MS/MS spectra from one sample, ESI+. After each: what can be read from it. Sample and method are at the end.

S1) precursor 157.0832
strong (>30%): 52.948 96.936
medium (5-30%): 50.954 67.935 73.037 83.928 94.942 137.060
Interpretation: Likely inorganic or metal-containing ion. Confidence 0.80. Retention 95.5 min.

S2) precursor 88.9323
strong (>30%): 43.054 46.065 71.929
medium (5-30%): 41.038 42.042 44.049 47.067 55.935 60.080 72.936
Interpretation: Reads as iron adduct ion (FeHO2+). Confidence 0.97. Retention 95.6 min.

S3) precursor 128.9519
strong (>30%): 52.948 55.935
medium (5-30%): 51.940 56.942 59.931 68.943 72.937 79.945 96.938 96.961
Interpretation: Likely inorganic or metal-containing ion. Confidence 0.80. Retention 95.7 min.

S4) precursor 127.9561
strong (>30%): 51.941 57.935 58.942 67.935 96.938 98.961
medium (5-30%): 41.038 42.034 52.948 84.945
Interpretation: Likely inorganic or metal-containing ion. Confidence 0.80. Retention 95.7 min.

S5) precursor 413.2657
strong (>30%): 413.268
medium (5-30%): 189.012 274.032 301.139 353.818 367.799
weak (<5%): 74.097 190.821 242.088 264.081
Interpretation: [M+Na]+ of C24H38O4; a weak lead is Diisooctyl phthalate, CC(C)CCCCCOC(=O)c1ccccc1C(=O)OCCCCCC(C)C or something close to it. Retention 95.8 min.

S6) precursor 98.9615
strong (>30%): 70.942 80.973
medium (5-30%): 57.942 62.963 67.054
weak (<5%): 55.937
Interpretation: Likely inorganic or metal-containing ion. Confidence 0.80. Retention 95.9 min.

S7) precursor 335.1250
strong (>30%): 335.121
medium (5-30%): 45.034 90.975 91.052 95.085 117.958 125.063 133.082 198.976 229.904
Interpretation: Fragments with one fitting formula: 95.085 C7H11+, 45.034 C2H5O+. No confident formula. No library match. Retention 96.0 min.

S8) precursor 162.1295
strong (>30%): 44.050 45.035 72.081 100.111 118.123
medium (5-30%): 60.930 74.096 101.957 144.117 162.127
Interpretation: Fragments with one fitting formula: 100.111 C6H14N+, 74.096 C4H12N+, 72.081 C4H10N+, 44.050 C2H6N+. No confident formula. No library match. Retention 96.0 min.

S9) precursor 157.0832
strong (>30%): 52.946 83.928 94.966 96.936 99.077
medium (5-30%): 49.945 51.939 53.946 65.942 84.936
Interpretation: Likely inorganic or metal-containing ion. Confidence 0.80. Retention 96.1 min.

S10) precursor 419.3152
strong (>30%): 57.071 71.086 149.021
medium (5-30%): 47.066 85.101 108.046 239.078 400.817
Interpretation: Tentative composition C26H43O4+. The call may need more than this one scan. Confidence 0.71. Retention 96.1 min.
Assigned peaks: 85.101: C6H13+; 71.086: C5H11+; 57.071: C4H9+

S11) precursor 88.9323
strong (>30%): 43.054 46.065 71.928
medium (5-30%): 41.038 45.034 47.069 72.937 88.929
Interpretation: Reads as iron adduct ion (FeHO2+). Confidence 0.97. Retention 96.2 min.

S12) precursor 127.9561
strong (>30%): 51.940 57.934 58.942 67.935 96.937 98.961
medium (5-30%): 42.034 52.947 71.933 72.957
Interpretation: Likely inorganic or metal-containing ion. Confidence 0.80. Retention 96.3 min.

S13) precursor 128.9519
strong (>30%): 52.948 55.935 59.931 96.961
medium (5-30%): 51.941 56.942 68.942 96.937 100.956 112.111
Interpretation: Likely inorganic or metal-containing ion. Confidence 0.80. Retention 96.3 min.

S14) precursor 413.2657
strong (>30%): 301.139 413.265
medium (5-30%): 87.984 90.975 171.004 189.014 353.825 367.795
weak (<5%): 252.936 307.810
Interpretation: [M+Na]+ of C24H38O4; a weak lead is Dioctyl Phthalate, CCCCCCCCOC(=O)c1ccccc1C(=O)OCCCCCCCC or something close to it. Retention 96.4 min.

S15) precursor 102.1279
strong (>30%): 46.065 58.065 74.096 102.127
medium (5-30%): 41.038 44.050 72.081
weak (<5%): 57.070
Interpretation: [M+H]+ of C6H15N; a weak lead is Triethylamine, CCN(CC)CC or something close to it. Confidence 0.50. Retention 96.4 min.
Structure candidates for C6H15N [M+H]+, most likely first: Triethylamine, CCN(CC)CC 48%; not listed 52%
Assigned peaks: 102.127: precursor; 74.096: C4H12N+ (loss of C2H4); 72.081: C4H10N+ (loss of C2H6); 58.065: C3H8N+ (loss of C3H8); 57.070: C4H9+ (loss of C2H7N); 46.065: C2H8N+ (loss of C4H8); 44.050: C2H6N+ (loss of C4H10); 41.038: C3H5+ (loss of C3H11N)

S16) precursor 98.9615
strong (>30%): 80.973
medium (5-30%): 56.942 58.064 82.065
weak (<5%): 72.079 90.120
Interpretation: Likely inorganic or metal-containing ion. This scan alone may not settle the call. Confidence 0.78. Retention 96.5 min.

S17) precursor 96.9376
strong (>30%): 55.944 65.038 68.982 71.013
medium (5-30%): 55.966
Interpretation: No confident formula. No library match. Retention 96.6 min.

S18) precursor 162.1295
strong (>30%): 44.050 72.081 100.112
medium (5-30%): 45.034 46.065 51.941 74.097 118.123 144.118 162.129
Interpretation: Fragments with one fitting formula: 100.112 C6H14N+, 72.081 C4H10N+, 46.065 C2H8N+. No confident formula. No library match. Retention 96.6 min.

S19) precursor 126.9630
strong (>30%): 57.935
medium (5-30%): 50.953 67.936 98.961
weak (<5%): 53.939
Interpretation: Likely inorganic or metal-containing ion. Confidence 0.80. Retention 96.7 min.

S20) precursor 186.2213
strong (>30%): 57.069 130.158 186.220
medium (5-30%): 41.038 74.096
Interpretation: The ion is C12H28N+. Confidence 1.00. Retention 96.7 min.
Assigned peaks: 186.220: precursor; 74.096: C4H12N+ (loss of C8H16); 57.069: C4H9+ (loss of C8H19N); 41.038: C3H5+ (loss of C9H23N)

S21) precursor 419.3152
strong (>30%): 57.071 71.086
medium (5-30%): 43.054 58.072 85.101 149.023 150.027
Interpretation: Formula candidates: C26H43O4+ (score 0.76, explains 60%). If right, neutral C26H42O4, [M+H]+. Under C26H43O4+: fragment formulas: 149.023 C8H5O3+, 85.101 C6H13+, 71.086 C5H11+, 57.071 C4H9+, 43.054 C3H7+. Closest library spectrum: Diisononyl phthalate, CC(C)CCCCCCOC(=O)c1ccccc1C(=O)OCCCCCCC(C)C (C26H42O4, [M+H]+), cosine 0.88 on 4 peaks; too weak to name it. Retention 96.8 min.

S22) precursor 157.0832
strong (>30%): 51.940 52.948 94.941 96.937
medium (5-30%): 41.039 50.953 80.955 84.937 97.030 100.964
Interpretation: Likely inorganic or metal-containing ion. Confidence 0.80. Retention 96.8 min.

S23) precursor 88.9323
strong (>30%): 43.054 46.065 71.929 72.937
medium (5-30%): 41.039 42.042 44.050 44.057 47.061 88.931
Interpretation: Reads as iron adduct ion (FeHO2+). Confidence 0.97. Retention 96.8 min.

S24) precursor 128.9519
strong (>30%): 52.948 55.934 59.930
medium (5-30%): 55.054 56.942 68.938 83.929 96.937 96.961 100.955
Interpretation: Likely inorganic or metal-containing ion. Confidence 0.80. Retention 96.8 min.

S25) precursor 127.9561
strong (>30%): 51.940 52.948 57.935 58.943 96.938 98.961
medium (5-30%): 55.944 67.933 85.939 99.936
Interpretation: Likely inorganic or metal-containing ion. Confidence 0.80. Retention 96.9 min.

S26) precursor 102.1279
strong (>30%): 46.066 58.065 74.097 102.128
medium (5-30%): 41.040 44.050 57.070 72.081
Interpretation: [M+H]+ of C6H15N; a weak lead is Triethylamine, CCN(CC)CC or something close to it. Confidence 0.50. Retention 97.0 min.
Structure candidates for C6H15N [M+H]+, most likely first: Triethylamine, CCN(CC)CC 48%; not listed 52%
Assigned peaks: 102.128: precursor; 74.097: C4H12N+ (loss of C2H4); 72.081: C4H10N+ (loss of C2H6); 58.065: C3H8N+ (loss of C3H8); 57.070: C4H9+ (loss of C2H7N); 46.066: C2H8N+ (loss of C4H8); 44.050: C2H6N+ (loss of C4H10)

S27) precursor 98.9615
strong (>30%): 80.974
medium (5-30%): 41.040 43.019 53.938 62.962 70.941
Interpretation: Likely inorganic or metal-containing ion. Confidence 0.80. Retention 97.1 min.

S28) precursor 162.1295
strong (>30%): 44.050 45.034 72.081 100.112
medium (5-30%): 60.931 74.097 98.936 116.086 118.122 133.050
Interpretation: Fragments with one fitting formula: 100.112 C6H14N+, 74.097 C4H12N+, 72.081 C4H10N+, 44.050 C2H6N+. No confident formula. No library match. Retention 97.2 min.

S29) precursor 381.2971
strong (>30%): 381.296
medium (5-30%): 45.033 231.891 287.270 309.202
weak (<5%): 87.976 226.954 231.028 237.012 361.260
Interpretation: Likely formula C21H42O4 ([M+Na]+, ion C21H42NaO4+). Confidence 0.70. Retention 97.2 min.
Assigned peaks: 381.296: precursor; 309.202: C16H30NaO4+ (loss of C5H12); 45.033: C2H5O+

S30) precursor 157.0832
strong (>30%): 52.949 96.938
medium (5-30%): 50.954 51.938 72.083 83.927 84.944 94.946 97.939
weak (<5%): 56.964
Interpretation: Likely inorganic or metal-containing ion. Confidence 0.80. Retention 97.4 min.

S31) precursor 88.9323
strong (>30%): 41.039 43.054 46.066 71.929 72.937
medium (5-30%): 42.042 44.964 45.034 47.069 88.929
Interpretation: Reads as iron adduct ion (FeHO2+). Confidence 0.97. Retention 97.4 min.

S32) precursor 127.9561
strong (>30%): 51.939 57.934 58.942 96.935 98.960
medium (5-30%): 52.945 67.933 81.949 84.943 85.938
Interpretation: Likely inorganic or metal-containing ion. Confidence 0.80. Retention 97.4 min.

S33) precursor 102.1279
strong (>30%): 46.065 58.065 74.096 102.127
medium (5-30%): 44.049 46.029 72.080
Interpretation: [M+H]+ of C6H15N; a weak lead is Triethylamine, CCN(CC)CC or something close to it. Confidence 0.50. Retention 97.5 min.
Structure candidates for C6H15N [M+H]+, most likely first: Triethylamine, CCN(CC)CC 48%; not listed 52%
Assigned peaks: 102.127: precursor; 74.096: C4H12N+ (loss of C2H4); 72.080: C4H10N+ (loss of C2H6); 58.065: C3H8N+ (loss of C3H8); 46.065: C2H8N+ (loss of C4H8); 44.049: C2H6N+ (loss of C4H10)

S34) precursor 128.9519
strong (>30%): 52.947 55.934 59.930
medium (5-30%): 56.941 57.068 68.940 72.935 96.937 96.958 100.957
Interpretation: Likely inorganic or metal-containing ion. Confidence 0.80. Retention 97.6 min.

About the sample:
Organism: Homo sapiens
MS platform: 6545 Q-TOF LC/MS
Dataset: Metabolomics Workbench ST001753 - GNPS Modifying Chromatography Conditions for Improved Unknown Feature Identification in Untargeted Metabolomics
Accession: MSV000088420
